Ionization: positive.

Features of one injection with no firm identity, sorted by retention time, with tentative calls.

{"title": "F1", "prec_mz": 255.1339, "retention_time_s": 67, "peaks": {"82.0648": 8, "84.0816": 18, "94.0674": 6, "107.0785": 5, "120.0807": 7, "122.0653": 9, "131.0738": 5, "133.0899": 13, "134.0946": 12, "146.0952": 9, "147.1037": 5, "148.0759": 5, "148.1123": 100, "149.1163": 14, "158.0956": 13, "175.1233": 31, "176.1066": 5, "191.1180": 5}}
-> Likely formula C12H18N2O4 ([M+H]+, ion C12H19N2O4+). (p = 0.88).
Candidates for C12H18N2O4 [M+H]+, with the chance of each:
- pyrraline, NC(CCCCn1c(C=O)ccc1CO)C(=O)O, p=30%
- something else, p=70%
Fragment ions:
- 82.0648 = C5H8N+
- 84.0816 = C5H10N+
- 120.0807 = C8H10N+
- 148.0759 = C9H10NO+
- 148.1123 = C10H14N+
- 158.0956 = C11H12N+ (CH7NO4 lost)
- 175.1233 = C11H15N2+ (CH4O4 lost)
- 176.1066 = C11H14NO+ (CH5NO3 lost)
- 191.1180 = C11H15N2O+ (CH2O2 + H2O lost)

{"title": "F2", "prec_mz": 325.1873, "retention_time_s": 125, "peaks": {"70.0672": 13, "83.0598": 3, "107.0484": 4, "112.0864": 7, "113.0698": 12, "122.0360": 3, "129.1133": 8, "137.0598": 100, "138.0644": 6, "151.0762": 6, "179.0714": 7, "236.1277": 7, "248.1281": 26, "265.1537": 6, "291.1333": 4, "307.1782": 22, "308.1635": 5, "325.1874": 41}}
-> Likely formula C15H24N4O4 ([M+H]+, ion C15H25N4O4+). (p = 0.78).
Candidates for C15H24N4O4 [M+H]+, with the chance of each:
- COc1cc(CCC(=O)NCCC(O)CNC(=N)N)ccc1O (in silico), p=16%
- something else, p=84%
Fragment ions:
- 112.0864 = C5H10N3+
- 129.1133 = C5H13N4+
- 137.0598 = C8H9O2+
- 151.0762 = C9H11O2+
- 179.0714 = C10H11O3+
- 236.1277 = C13H18NO3+ (C2H7N3O lost)
- 248.1281 = C14H18NO3+ (CH7N3O lost)
- 325.1874 = precursor

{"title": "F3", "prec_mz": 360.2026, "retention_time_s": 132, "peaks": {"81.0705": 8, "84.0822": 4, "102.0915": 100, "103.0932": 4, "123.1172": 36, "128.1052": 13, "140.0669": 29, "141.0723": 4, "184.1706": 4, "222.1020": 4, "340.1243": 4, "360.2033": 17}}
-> Likely formula C17H29NO7 ([M+H]+, ion C17H30NO7+). (p = 0.90).
Candidates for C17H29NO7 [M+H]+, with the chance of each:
- CC1(C)CC(OC(=O)CC(CC(=O)O)C(=O)O)CC(C)(C)N1CCO (in silico), p=13%
- something else, p=87%
Fragment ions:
- 81.0705 = C6H9+
- 102.0915 = C5H12NO+
- 123.1172 = C9H15+
- 360.2033 = precursor

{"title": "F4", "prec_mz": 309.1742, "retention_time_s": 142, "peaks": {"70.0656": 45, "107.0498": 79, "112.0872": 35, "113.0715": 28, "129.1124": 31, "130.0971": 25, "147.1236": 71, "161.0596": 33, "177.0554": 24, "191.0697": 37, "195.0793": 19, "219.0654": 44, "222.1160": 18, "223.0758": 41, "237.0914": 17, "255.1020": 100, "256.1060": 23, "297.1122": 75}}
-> Likely metal adduct ion. (p = 0.55)

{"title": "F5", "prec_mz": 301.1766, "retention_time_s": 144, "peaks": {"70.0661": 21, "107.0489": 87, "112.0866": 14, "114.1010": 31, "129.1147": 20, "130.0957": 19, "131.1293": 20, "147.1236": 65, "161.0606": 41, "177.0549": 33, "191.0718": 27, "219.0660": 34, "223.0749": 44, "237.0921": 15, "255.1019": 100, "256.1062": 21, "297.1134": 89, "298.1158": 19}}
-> By mass alone: 147.1236 C5H15N4O+, 131.1293 C5H15N4+, 112.0866 C5H10N3+, 107.0489 C7H7O+.

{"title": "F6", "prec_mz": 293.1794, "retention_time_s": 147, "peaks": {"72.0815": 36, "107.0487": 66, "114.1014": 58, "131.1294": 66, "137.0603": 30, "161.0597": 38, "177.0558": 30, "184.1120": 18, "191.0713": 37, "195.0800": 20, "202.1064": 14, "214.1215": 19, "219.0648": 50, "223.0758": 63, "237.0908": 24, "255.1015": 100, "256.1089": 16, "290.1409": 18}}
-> By mass alone: 131.1294 C5H15N4+.

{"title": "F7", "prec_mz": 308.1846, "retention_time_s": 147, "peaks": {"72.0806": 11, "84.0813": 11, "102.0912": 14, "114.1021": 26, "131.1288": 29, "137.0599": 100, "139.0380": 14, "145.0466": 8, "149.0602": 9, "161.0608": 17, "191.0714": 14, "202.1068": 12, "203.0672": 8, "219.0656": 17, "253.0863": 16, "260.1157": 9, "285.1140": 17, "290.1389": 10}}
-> By mass alone: 137.0599 C8H9O2+, 131.1288 C5H15N4+, 102.0912 C5H12NO+, 84.0813 C5H10N+, 72.0806 C4H10N+.

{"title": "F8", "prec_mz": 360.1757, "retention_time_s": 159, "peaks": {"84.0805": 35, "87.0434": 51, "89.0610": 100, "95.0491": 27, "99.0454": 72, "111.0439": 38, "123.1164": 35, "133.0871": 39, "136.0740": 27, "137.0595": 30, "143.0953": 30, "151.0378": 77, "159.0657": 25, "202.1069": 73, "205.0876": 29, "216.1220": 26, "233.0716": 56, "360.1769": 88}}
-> By mass alone: 159.0657 C7H11O4+, 123.1164 C9H15+, 111.0439 C6H7O2+, 95.0491 C6H7O+, 84.0805 C5H10N+.

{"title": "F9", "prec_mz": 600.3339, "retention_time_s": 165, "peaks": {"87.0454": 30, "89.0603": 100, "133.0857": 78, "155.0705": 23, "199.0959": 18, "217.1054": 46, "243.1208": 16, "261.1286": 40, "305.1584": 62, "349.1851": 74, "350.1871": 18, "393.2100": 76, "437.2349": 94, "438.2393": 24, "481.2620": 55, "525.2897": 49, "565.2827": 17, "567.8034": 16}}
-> By mass alone: 155.0705 C8H11O3+, 133.0857 C6H13O3+, 89.0603 C4H9O2+.

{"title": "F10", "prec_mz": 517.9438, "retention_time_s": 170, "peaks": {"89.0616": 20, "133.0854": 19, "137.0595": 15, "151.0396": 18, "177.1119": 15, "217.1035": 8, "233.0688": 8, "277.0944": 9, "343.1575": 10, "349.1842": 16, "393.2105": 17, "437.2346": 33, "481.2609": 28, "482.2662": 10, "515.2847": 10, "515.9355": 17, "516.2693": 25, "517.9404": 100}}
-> Unassigned.

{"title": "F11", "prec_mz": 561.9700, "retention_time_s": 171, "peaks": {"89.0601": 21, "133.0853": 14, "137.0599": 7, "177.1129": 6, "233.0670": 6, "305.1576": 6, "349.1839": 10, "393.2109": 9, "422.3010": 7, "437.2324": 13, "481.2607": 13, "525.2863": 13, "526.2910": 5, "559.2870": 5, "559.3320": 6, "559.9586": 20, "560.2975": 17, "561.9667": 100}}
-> By mass alone: 137.0599 C8H9O2+, 89.0601 C4H9O2+.

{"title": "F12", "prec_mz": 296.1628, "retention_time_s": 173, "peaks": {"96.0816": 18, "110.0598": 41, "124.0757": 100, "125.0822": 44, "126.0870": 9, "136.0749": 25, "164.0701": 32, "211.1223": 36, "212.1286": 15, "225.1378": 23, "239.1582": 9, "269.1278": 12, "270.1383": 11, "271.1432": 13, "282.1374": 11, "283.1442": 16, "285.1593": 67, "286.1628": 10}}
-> By mass alone: 125.0822 C5H9N4+, 124.0757 C7H10NO+, 110.0598 C6H8NO+.

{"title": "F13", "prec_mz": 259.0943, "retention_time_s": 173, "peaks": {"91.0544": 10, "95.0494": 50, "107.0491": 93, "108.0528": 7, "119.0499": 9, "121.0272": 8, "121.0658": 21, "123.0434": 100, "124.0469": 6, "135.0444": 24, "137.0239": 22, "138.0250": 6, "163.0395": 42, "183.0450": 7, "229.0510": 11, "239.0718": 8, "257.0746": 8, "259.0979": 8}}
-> Ion formula probably C13H16NaO4+. (p = 0.78).
Fragment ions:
- 91.0544 = C7H7+
- 95.0494 = C6H7O+
- 107.0491 = C7H7O+
- 119.0499 = C8H7O+
- 121.0658 = C8H9O+
- 123.0434 = C7H7O2+
- 135.0444 = C8H7O2+
- 137.0239 = C7H5O3+
- 163.0395 = C9H7O3+ (C4H9NaO lost)

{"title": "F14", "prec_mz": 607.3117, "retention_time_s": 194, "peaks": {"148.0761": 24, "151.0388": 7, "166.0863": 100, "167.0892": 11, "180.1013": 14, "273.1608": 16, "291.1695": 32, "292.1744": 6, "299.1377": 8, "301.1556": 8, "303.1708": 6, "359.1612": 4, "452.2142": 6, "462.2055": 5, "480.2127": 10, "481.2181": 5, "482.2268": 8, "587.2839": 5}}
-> Likely formula C33H42N4O7 ([M+H]+, ion C33H43N4O7+). Likely class: Tetrapyrroles and derivatives. (p = 0.70).
Fragment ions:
- 148.0761 = C9H10NO+
- 151.0388 = C8H7O3+
- 166.0863 = C9H12NO2+
- 180.1013 = C10H14NO2+
- 273.1608 = C16H21N2O2+
- 301.1556 = C17H21N2O3+
- 303.1708 = C17H23N2O3+
- 359.1612 = C19H23N2O5+
- 462.2055 = C31H28NO3+
- 480.2127 = C26H30N3O6+

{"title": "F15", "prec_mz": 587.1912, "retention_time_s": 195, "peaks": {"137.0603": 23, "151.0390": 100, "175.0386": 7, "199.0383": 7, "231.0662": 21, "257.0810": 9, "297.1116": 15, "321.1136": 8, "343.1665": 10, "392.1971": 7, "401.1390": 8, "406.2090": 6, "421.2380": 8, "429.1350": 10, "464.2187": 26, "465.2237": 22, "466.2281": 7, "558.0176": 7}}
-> Ion formula probably C33H31O10+. (p = 0.69).
Fragment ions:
- 137.0603 = C8H9O2+
- 151.0390 = C8H7O3+
- 175.0386 = C10H7O3+
- 199.0383 = C12H7O3+
- 231.0662 = C13H11O4+
- 257.0810 = C15H13O4+
- 297.1116 = C18H17O4+
- 401.1390 = C25H21O5+
- 429.1350 = C26H21O6+

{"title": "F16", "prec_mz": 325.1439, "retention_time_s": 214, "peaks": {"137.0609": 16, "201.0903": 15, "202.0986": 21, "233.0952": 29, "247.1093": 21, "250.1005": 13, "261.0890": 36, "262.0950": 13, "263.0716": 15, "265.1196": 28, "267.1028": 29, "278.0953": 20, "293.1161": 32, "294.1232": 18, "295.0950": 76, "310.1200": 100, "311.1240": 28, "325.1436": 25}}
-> Composition C20H21O4+; not identified further.

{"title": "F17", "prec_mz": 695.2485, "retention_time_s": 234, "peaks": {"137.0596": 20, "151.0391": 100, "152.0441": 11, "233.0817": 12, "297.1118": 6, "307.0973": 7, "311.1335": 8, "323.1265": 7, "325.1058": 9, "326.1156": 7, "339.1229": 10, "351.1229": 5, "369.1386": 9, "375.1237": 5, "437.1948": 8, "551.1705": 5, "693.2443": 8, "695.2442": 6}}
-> Tentative formulas, best first: C26H44N2NaO18+ (92% of fragment height).

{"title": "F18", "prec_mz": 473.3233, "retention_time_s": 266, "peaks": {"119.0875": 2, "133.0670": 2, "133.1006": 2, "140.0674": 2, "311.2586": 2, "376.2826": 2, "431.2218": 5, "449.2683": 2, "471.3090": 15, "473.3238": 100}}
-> Ion formula probably C27H46NaO5+. A better scan would help confirm this.

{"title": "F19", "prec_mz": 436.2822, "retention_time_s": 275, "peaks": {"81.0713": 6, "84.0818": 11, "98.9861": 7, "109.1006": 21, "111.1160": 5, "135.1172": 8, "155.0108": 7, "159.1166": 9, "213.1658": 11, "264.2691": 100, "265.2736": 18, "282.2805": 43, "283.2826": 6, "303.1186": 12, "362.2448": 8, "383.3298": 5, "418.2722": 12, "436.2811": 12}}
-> Ion formula probably C21H43NO6P+. (p = 0.67).
Fragment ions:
- 84.0818 = C5H10N+
- 109.1006 = C8H13+
- 111.1160 = C8H15+
- 135.1172 = C10H15+
- 155.0108 = C3H8O5P+
- 159.1166 = C12H15+
- 264.2691 = C18H34N+
- 362.2448 = C18H37NO4P+ (C3H6O2 lost)
- 418.2722 = C21H41NO5P+ (H2O lost)
- 436.2811 = precursor

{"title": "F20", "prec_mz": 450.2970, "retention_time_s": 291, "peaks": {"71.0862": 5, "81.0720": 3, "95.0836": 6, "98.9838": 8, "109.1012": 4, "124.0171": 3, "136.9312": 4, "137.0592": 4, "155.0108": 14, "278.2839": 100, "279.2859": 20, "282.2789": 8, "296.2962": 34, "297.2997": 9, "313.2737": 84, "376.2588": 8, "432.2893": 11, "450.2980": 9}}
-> Ion formula probably C22H45NO6P+. Likely class: Glycerophospholipids. (p = 0.75).
Fragment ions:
- 71.0862 = C5H11+
- 98.9838 = H4O4P+
- 109.1012 = C8H13+
- 137.0592 = C8H9O2+
- 155.0108 = C3H8O5P+
- 278.2839 = C19H36N+
- 282.2789 = C18H36NO+
- 313.2737 = C19H37O3+
- 450.2980 = precursor

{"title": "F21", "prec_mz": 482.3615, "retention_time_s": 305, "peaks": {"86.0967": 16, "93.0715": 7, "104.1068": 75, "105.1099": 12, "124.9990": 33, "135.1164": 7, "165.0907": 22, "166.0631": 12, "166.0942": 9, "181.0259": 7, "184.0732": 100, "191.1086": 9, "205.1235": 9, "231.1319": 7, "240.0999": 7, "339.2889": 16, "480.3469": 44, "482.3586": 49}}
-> Probably LPC O-16:0, C24H52NO6P, as [M+H]+. (p = 0.73).
Fragment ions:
- 86.0967 = C5H12N+
- 104.1068 = C5H14NO+
- 124.9990 = C2H6O4P+
- 135.1164 = C10H15+
- 165.0907 = C10H13O2+
- 166.0631 = C5H13NO3P+
- 181.0259 = C5H10O5P+
- 184.0732 = C5H15NO4P+
- 240.0999 = C8H19NO5P+
- 339.2889 = C21H39O3+
- 482.3586 = precursor

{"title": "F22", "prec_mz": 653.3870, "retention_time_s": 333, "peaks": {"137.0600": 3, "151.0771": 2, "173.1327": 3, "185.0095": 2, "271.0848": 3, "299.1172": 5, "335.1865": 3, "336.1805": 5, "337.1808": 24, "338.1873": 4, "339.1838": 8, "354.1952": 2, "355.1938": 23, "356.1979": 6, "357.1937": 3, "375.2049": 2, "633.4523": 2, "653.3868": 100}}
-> By mass alone: 173.1327 C13H17+, 137.0600 C8H9O2+.

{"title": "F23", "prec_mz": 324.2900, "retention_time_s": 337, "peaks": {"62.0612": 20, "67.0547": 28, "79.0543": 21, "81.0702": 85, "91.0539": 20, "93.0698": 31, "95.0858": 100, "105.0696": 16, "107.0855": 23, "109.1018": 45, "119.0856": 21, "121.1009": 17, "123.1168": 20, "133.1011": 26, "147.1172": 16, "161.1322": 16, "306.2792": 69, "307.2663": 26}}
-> Likely formula C20H37NO2 ([M+H]+, ion C20H38NO2+). (p = 0.98).
Fragment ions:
- 67.0547 = C5H7+
- 79.0543 = C6H7+
- 81.0702 = C6H9+
- 91.0539 = C7H7+
- 93.0698 = C7H9+
- 95.0858 = C7H11+
- 105.0696 = C8H9+
- 107.0855 = C8H11+
- 109.1018 = C8H13+
- 119.0856 = C9H11+
- 121.1009 = C9H13+
- 123.1168 = C9H15+
- 133.1011 = C10H13+
- 147.1172 = C11H15+
- 161.1322 = C12H17+
- 306.2792 = C20H36NO+ (H2O lost)

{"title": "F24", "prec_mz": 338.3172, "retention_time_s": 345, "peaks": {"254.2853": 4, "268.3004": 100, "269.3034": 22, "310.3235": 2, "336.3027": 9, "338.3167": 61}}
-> Tentative formulas, best first: C20H40N3O+ (47% of fragment height).

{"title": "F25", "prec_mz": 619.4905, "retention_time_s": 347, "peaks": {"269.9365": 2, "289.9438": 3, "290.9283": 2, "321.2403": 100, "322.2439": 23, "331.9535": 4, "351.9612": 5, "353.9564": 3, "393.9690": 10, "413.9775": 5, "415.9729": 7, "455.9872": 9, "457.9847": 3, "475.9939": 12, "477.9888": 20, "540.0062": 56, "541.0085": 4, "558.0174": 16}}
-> Composition C36H68NaO6+; not identified further. Some main peaks are unassigned, so the spectrum may be mixed.
